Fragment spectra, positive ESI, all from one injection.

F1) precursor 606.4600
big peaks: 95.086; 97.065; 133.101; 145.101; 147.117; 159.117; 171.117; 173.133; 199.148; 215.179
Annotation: Fragments with one fitting formula: 173.133 C13H17+, 171.117 C13H15+, 97.065 C6H9O+, 95.086 C7H11+. Eluted at 8.6 min.

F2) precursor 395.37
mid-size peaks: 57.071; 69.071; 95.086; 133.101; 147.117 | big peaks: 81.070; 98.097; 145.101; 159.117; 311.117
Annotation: Fragments with one fitting formula: 98.097 C6H12N+, 95.086 C7H11+, 81.070 C6H9+, 69.071 C5H9+. Eluted at 8.6 min.

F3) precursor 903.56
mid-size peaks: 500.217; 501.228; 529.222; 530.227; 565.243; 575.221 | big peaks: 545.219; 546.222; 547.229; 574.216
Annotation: No confident match or formula. Eluted at 8.7 min.

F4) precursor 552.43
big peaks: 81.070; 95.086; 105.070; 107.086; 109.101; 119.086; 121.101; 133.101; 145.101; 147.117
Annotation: Fragments with one fitting formula: 119.086 C9H11+, 109.101 C8H13+, 107.086 C8H11+, 105.070 C8H9+, 95.086 C7H11+, 81.070 C6H9+. Eluted at 8.7 min.

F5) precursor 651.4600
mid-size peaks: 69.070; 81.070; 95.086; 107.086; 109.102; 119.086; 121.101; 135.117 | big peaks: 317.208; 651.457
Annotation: Fragments with one fitting formula: 119.086 C9H11+, 109.102 C8H13+, 107.086 C8H11+, 95.086 C7H11+, 81.070 C6H9+, 69.070 C5H9+. Eluted at 8.7 min.

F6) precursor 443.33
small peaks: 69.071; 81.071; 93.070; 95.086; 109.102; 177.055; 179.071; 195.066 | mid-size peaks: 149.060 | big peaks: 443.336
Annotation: Fragments with one fitting formula: 109.102 C8H13+, 95.086 C7H11+, 93.070 C7H9+, 81.071 C6H9+, 69.071 C5H9+. Eluted at 8.7 min.

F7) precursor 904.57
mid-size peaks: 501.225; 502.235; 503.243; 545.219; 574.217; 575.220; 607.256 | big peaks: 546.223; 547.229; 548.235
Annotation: Ion formula probably C55H75N4O7+. The selected precursor is its M+1 isotope peak. Estimated probability 0.78. Eluted at 8.7 min.

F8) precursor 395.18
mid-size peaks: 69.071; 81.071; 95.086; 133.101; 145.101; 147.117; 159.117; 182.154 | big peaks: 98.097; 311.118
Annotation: Fragments with one fitting formula: 98.097 C6H12N+, 95.086 C7H11+, 81.071 C6H9+, 69.071 C5H9+. Eluted at 8.7 min.

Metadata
Sample origin: Euphorbiaceae
MS platform: Q-Exactive Plus
Preparation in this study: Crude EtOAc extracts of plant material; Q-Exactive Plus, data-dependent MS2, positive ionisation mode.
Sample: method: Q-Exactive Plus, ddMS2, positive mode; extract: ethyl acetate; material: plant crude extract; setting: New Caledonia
Dataset: New Caledonian Euphorbiaceae part1
